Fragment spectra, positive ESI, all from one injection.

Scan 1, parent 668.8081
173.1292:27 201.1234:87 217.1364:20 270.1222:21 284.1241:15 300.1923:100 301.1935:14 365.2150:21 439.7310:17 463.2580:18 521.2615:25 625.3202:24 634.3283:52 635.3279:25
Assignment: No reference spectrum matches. No confident formula. Elutes at 165 s.

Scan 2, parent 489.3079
86.0965:35[C5H12N+] 120.0817:61[C8H10N+] 123.1193:13 183.1500:100[C10H19N2O+] 184.1622:15 211.1449:48[C11H19N2O2+] 217.1412:31 245.1304:35[C14H17N2O2+] 245.1886:25[C15H23N3+•] 322.6554:13 338.9711:15 386.1678:13 394.9369:16 487.3482:14
Assignment: Ion C26H41N4O5+, likely [M+H]+ of C26H40N4O5; structure open. Estimated probability 0.71. Elutes at 183 s.

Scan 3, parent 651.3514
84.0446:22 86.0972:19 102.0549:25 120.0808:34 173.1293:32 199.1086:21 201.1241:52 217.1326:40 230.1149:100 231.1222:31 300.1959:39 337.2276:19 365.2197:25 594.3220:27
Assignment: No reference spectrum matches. No confident formula. Small ions: 120.0808 C8H10N+, 102.0549 C4H8NO2+, 86.0972 C5H12N+, 84.0446 C4H6NO+. Possible markers: 120.0808 (phenylalanine immonium), 86.0972 (leucine or isoleucine immonium), 84.0446 (glutamate or glutamine fragment). Elutes at 188 s.

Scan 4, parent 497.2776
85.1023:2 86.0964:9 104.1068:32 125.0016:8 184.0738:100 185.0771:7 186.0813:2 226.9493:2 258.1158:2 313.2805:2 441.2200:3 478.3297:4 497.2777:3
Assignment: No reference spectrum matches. No confident formula. Small ions: 104.1068 C5H14NO+, 86.0964 C5H12N+. Possible markers: 104.1068 (choline). Elutes at 375 s.

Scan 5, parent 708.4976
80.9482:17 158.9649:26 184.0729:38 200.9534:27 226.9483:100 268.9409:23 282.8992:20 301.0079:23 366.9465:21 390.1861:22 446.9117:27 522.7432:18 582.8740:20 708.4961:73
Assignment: Ion formula probably C40H71NO7P+. A better scan would help confirm this. Elutes at 412 s.

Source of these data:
Source given for the study: multiple bacteria species
Instrument: maXis
Preparation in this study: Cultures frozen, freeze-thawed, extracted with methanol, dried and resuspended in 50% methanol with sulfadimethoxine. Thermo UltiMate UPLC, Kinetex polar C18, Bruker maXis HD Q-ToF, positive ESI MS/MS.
Material: bacterial culture
Method: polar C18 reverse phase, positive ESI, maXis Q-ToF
Strain: Fusobacterium sp. CM21
Medium: fecal culture medium with bile salts
Time: 72 h anaerobic incubation
Extract: methanol
Project: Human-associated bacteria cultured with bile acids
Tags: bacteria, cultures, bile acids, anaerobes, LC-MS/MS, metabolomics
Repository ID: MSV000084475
